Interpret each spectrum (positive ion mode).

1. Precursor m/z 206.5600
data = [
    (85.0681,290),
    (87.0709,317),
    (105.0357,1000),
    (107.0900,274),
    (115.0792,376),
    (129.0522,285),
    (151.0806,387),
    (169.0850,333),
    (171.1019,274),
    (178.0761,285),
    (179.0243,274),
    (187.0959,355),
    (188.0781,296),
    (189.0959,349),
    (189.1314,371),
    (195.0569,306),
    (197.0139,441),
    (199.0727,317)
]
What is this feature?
No annotation. Observed at 80 s.

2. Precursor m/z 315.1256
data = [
    (105.0354,103,"C7H5O+"),
    (149.0627,1000,"C9H9O2+"),
    (150.0659,103)
]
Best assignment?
[M+H]+ of C18H18O5; best candidate, uncertain: Diethylene glycol dibenzoate, O=C(OCCOCCOC(=O)c1ccccc1)c1ccccc1. This ion alone may not settle the call. Observed at 83 s.

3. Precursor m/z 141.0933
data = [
    (95.0878,473,"C7H11+ (loss of CH2O2)"),
    (97.0666,813,"C6H9O+ (loss of C2H4O)"),
    (98.9862,216),
    (99.0456,237,"C5H7O2+ (loss of C3H6)"),
    (113.0983,203,"C7H13O+ (loss of CO)"),
    (121.9777,249),
    (123.0448,174),
    (123.0830,203,"C8H11O+ (loss of H2O)"),
    (123.1463,261),
    (123.9682,170),
    (129.0273,212),
    (130.9219,100),
    (141.0938,1000,"precursor")
]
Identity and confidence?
Best ion formula, uncertain: C8H13O2+. Observed at 85 s.

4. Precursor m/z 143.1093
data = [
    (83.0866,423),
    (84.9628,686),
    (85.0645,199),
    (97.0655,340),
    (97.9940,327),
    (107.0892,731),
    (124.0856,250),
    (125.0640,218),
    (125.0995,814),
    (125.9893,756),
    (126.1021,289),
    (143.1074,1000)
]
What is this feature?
Best ion formula, uncertain: C8H15O2+. This scan alone may not settle the call. Observed at 86 s.

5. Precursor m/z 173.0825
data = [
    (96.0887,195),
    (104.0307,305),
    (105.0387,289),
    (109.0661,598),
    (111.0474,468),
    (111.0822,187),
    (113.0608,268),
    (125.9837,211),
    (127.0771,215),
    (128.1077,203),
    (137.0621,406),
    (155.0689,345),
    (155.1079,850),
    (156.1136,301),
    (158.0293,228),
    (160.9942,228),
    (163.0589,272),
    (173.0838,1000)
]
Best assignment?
Best ion formula, uncertain: C8H13O4+. Much of the strong signal is not assigned to this ion. Observed at 85 s.

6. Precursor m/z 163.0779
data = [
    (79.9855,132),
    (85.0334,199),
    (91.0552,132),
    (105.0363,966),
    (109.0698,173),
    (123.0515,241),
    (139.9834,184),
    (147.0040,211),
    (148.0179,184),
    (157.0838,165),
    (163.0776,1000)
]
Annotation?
Best ion formula, uncertain: C10H11O2+. This scan alone may not settle the call. Much of the strong signal is not assigned to this ion. Observed at 87 s.

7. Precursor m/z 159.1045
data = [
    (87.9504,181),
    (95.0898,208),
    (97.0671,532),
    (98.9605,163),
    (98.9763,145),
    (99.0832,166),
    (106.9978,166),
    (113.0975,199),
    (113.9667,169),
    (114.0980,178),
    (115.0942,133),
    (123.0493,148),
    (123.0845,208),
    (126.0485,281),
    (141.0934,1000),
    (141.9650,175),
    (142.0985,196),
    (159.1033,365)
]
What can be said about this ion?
Best ion formula, uncertain: C8H15O3+. This scan alone may not settle the call. Observed at 78 s.

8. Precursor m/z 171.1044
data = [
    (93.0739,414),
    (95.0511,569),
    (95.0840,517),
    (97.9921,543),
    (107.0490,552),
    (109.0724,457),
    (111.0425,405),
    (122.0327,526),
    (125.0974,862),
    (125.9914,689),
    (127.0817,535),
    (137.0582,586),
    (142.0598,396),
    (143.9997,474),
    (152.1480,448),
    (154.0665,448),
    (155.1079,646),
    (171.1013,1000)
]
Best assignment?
Best ion formula, uncertain: C9H15O3+. This scan alone may not settle the call. Much of the strong signal is not assigned to this ion. Observed at 82 s.

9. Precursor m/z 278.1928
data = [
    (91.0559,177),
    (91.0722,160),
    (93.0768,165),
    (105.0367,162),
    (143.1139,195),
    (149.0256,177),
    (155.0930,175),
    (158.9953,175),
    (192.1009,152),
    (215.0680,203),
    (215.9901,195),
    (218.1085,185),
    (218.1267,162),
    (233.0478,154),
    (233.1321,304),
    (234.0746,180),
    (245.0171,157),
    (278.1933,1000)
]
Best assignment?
Best ion formula, uncertain: C20H24N+. Much of the strong signal is not assigned to this ion. Observed at 80 s.

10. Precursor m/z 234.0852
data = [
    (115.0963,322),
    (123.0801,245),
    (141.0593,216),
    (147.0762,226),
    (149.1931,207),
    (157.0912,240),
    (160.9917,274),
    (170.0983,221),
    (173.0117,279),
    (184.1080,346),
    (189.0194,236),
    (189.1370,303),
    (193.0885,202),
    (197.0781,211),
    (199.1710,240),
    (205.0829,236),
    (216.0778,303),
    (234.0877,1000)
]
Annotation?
Low-mass fragments fit 170.0983 C12H12N+. Observed at 77 s.

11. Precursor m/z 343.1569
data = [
    (86.0962,40),
    (105.0363,322),
    (113.0646,41),
    (125.0596,45,"C7H9O2+"),
    (149.0606,78,"C9H9O2+"),
    (163.0784,1000,"C10H11O2+"),
    (164.0811,160),
    (183.1411,54),
    (205.0261,42),
    (213.0846,42),
    (224.1404,43),
    (236.0557,38),
    (245.1075,45),
    (260.0838,55),
    (287.1190,42),
    (295.8919,44),
    (324.1144,39),
    (327.1979,41)
]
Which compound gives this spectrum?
[M+H]+ of C20H22O5; best candidate, uncertain: Di(propylene glycol) dibenzoate, CC(COCC(C)OC(=O)c1ccccc1)OC(=O)c1ccccc1. Observed at 86 s.
Candidates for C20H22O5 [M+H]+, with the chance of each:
0.54 Di(propylene glycol) dibenzoate, CC(COCC(C)OC(=O)c1ccccc1)OC(=O)c1ccccc1
0.07 2-(2-benzoyloxypropoxy)propyl benzoate, CC(COC(=O)c1ccccc1)OCC(C)OC(=O)c1ccccc1
0.07 3-(3-benzoyloxypropoxy)propyl benzoate, O=C(OCCCOCCCOC(=O)c1ccccc1)c1ccccc1
0.32 not listed

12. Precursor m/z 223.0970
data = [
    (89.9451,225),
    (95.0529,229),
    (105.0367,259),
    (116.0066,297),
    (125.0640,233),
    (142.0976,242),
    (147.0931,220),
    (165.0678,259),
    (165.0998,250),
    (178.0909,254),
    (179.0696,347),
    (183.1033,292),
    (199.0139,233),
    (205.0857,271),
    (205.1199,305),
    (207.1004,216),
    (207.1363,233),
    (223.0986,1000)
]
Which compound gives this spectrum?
Best ion formula, uncertain: C12H15O4+. This scan alone may not settle the call. Much of the strong signal is not assigned to this ion. Observed at 77 s.

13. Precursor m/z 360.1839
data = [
    (82.9548,30),
    (86.0980,32),
    (95.0568,29),
    (105.0354,249,"C7H5O+"),
    (110.8729,39),
    (132.1028,30),
    (159.0807,43,"C11H11O+"),
    (163.0782,1000,"C10H11O2+"),
    (164.0820,123),
    (181.0552,51),
    (198.0869,35),
    (207.0490,32),
    (211.0641,31),
    (232.0749,30),
    (233.0904,31),
    (245.0733,30),
    (313.2106,34),
    (317.1064,34)
]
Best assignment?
[M+NH4]+ of C20H22O5; probably Di(propylene glycol) dibenzoate, CC(COCC(C)OC(=O)c1ccccc1)OC(=O)c1ccccc1 or a near isomer. Observed at 87 s.
Candidates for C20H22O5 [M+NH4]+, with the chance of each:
0.29 Di(propylene glycol) dibenzoate, CC(COCC(C)OC(=O)c1ccccc1)OC(=O)c1ccccc1
0.14 2-(2-benzoyloxypropoxy)propyl benzoate, CC(COC(=O)c1ccccc1)OCC(C)OC(=O)c1ccccc1
0.06 2-(1-benzoyloxypropan-2-yloxy)propyl benzoate, CC(COC(=O)c1ccccc1)OC(C)COC(=O)c1ccccc1
0.04 3-(3-benzoyloxypropoxy)propyl benzoate, O=C(OCCCOCCCOC(=O)c1ccccc1)c1ccccc1
0.47 not listed

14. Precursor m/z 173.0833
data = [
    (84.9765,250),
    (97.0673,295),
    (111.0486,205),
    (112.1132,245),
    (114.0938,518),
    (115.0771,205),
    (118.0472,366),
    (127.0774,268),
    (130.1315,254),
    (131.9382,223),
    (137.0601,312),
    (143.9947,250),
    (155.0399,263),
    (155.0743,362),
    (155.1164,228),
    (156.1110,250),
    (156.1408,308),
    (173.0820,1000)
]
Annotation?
Best ion formula, uncertain: C8H13O4+. This scan alone may not settle the call. Much of the strong signal is not assigned to this ion. Observed at 76 s.

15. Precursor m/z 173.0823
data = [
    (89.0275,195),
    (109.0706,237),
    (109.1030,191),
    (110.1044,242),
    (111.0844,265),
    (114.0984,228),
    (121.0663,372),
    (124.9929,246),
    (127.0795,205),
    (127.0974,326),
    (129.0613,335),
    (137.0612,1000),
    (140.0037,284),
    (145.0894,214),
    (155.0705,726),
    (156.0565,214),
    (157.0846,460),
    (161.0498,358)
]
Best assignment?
The ion is C8H13O4+. Much of the strong signal is not assigned to this ion. Observed at 86 s.

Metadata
Organism: Homo sapiens
Instrument: maXis
Preparation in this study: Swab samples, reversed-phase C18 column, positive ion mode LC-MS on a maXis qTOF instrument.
Method: C18 column, positive mode, maXis
Material: skin swab, foot
Data set: Surferbiome Morocco
Repository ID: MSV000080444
